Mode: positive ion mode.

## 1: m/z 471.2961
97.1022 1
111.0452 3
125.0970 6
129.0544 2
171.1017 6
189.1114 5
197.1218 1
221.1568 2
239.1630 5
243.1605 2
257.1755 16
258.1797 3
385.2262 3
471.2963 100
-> Ion formula probably C25H43O8+. Observed at 513 s.
Annotated peaks: 471.2963 C25H43O8+ (precursor); 257.1755 C14H25O4+; 243.1605 C13H23O4+; 171.1017 C9H15O3+; 129.0544 C6H9O3+; 125.0970 C8H13O+; 111.0452 C6H7O2+; 97.1022 C7H13+

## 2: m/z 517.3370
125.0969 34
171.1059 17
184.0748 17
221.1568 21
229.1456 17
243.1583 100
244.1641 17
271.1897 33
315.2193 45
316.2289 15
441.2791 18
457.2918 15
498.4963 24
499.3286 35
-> Mass differences fit H2O to 499.3286. By mass alone: 125.0969 C8H13O+. Observed at 489 s.

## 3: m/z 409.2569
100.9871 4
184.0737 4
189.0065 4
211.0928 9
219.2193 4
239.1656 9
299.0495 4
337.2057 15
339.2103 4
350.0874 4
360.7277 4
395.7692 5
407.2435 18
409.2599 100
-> Unknown. Observed at 511 s.

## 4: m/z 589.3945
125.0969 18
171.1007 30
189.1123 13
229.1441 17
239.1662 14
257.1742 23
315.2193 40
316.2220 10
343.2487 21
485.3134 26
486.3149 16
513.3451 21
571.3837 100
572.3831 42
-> Mass differences fit H2O to 571.3837. By mass alone: 125.0969 C8H13O+. Observed at 480 s.

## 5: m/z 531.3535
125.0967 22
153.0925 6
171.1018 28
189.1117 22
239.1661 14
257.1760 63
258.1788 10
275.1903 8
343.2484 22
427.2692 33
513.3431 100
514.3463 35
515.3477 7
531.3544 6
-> Ion formula probably C28H51O9+. Observed at 461 s.
Annotated peaks: 531.3544 C28H51O9+ (precursor); 513.3431 C28H49O8+; 427.2692 C23H39O7+; 343.2484 C19H35O5+; 257.1760 C14H25O4+; 239.1661 C14H23O3+; 189.1117 C9H17O4+; 171.1018 C9H15O3+; 125.0967 C8H13O+
Candidates for C28H50O9 [M+H]+, with the chance of each: CC(C)(CO)COC(=O)CCCCCCCC(=O)OCC(C)(C)COC(=O)CCCCCCCC(=O)O (in silico) 10%; other 90%

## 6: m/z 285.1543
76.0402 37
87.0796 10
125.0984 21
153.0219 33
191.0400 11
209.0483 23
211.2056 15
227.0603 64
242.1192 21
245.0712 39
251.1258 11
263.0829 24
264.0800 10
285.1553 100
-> By mass alone: 76.0402 C2H6NO2+. Observed at 460 s.

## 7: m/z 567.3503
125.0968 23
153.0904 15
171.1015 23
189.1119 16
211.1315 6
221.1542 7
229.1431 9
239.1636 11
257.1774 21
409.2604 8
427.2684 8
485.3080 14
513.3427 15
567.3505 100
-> By mass alone: 125.0968 C8H13O+. Observed at 481 s.

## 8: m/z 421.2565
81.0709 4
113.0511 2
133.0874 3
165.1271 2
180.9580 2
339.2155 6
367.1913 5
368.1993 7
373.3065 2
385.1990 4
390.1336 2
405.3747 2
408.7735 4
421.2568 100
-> By mass alone: 81.0709 C6H9+. Observed at 523 s.

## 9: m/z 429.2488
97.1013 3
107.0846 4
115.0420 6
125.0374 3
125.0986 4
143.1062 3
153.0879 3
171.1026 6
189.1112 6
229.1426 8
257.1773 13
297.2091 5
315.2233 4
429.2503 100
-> By mass alone: 171.1026 C9H15O3+, 97.1013 C7H13+. Observed at 449 s.

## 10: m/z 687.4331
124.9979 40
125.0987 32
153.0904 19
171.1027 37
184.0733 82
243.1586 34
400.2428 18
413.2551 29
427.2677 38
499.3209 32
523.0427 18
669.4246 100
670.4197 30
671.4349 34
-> Mass differences fit H2O to 669.4246. By mass alone: 171.1027 C9H15O3+. Observed at 516 s.

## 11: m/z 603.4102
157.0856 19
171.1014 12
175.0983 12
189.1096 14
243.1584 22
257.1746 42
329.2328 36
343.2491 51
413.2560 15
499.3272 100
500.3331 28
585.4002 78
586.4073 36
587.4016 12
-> Mass differences fit H2O to 585.4002. Observed at 502 s.

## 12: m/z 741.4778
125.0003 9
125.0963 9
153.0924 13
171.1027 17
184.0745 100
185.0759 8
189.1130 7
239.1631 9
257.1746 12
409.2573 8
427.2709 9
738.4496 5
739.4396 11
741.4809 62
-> By mass alone: 171.1027 C9H15O3+, 153.0924 C9H13O2+. Observed at 552 s.

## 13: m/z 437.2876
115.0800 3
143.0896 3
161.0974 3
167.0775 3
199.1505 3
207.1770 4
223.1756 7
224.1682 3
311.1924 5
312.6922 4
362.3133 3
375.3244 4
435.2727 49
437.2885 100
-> Ion formula probably C23H42NaO6+. This ion alone may not settle the call. Observed at 557 s.

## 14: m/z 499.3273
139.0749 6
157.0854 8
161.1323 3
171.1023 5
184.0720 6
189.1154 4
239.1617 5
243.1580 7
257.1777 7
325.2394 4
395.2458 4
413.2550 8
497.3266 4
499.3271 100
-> By mass alone: 171.1023 C9H15O3+, 161.1323 C12H17+. Observed at 558 s.

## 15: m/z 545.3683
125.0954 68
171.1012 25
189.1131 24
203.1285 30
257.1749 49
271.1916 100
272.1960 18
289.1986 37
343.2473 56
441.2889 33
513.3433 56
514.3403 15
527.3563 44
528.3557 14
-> Mass differences fit H2O to 527.3563, CH4O to 513.3433. Observed at 532 s.

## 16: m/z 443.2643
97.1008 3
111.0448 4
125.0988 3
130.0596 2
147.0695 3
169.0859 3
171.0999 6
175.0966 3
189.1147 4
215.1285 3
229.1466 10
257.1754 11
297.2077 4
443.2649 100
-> Mass differences fit C6H10O4 to 297.2077. By mass alone: 111.0448 C6H7O2+, 97.1008 C7H13+. Observed at 464 s.

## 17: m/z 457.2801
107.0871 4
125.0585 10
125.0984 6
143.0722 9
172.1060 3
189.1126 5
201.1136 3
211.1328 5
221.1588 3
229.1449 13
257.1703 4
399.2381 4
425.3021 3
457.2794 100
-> The ion at 229.1449 would be the monomer if this is a proton-bound dimer. Observed at 486 s.

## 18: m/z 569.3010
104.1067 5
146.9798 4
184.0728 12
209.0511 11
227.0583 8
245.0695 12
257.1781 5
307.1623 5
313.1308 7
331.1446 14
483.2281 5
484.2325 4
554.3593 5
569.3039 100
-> By mass alone: 104.1067 C5H14NO+. Possible markers: 104.1067 (choline). Observed at 460 s.

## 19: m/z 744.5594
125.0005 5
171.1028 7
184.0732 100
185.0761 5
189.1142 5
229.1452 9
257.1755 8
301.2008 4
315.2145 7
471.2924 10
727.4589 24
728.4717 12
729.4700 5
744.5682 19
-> Ion formula probably C41H79NO8P+. Class: Glycerophospholipids. Observed at 535 s.
Annotated peaks: 301.2008 C16H29O5+; 257.1755 C14H25O4+; 229.1452 C12H21O4+; 184.0732 C5H15NO4P+; 171.1028 C9H15O3+; 125.0005 C2H6O4P+

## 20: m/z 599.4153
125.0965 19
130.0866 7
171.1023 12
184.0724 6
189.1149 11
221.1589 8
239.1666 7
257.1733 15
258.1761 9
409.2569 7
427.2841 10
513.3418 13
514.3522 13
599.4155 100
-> No annotation. Observed at 522 s.

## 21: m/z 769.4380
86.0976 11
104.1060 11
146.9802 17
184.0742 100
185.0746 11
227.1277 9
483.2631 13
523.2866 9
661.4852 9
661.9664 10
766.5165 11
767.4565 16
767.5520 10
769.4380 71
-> By mass alone: 86.0976 C5H12N+. Observed at 490 s.

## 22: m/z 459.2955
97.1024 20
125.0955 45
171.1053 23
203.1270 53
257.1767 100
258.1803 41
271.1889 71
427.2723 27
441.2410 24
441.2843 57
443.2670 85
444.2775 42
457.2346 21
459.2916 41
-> Mass differences fit H2O to 441.2843. Observed at 463 s.

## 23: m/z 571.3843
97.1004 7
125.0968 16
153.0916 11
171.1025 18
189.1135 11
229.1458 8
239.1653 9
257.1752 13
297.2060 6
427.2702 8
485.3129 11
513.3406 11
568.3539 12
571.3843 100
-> Ion formula probably C31H55O9+. Observed at 481 s.
Annotated peaks: 571.3843 C31H55O9+ (precursor); 485.3129 C26H45O8+; 427.2702 C23H39O7+; 297.2060 C17H29O4+; 257.1752 C14H25O4+; 239.1653 C14H23O3+; 189.1135 C9H17O4+; 171.1025 C9H15O3+; 153.0916 C9H13O2+; 125.0968 C8H13O+

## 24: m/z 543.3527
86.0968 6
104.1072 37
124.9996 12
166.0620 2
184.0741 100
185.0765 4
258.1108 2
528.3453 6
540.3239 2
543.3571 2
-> By mass alone: 104.1072 C5H14NO+, 86.0968 C5H12N+. Possible markers: 104.1072 (choline). Observed at 443 s.

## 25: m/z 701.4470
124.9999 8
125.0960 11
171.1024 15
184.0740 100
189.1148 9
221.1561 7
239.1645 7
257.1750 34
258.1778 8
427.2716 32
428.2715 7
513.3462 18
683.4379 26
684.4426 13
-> Mass differences fit H2O to 683.4379. By mass alone: 171.1024 C9H15O3+. Observed at 532 s.

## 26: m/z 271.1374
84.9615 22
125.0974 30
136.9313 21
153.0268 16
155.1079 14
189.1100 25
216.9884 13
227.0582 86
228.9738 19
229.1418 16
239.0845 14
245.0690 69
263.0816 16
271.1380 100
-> By mass alone: 155.1079 C9H15O2+, 125.0974 C8H13O+. Observed at 420 s.

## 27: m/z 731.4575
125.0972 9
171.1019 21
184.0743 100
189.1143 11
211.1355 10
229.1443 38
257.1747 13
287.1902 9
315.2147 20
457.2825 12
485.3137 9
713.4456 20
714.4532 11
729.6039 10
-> Mass differences fit H2O to 713.4456. By mass alone: 125.0972 C8H13O+. Observed at 519 s.

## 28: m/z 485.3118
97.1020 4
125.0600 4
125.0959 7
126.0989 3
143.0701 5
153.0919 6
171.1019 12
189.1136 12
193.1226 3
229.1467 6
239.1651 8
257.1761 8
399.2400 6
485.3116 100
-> Ion formula probably C26H45O8+. Observed at 535 s.
Annotated peaks: 485.3116 C26H45O8+ (precursor); 399.2400 C21H35O7+; 257.1761 C14H25O4+; 239.1651 C14H23O3+; 193.1226 C12H17O2+; 189.1136 C9H17O4+; 171.1019 C9H15O3+; 153.0919 C9H13O2+; 143.0701 C7H11O3+; 125.0959 C8H13O+; 125.0600 C7H9O2+; 97.1020 C7H13+

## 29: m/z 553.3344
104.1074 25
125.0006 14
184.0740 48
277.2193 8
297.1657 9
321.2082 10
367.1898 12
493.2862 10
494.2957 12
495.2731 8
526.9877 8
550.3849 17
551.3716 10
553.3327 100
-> By mass alone: 104.1074 C5H14NO+. Possible markers: 104.1074 (choline). Observed at 513 s.

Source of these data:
Organism: Homo sapiens
Mass spectrometer: maXis 4G
Preparation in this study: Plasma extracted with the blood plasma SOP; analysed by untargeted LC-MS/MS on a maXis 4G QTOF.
Material: blood plasma
Clinical group: liver cirrhosis
Study: Nobel twin study blood plasma
Repository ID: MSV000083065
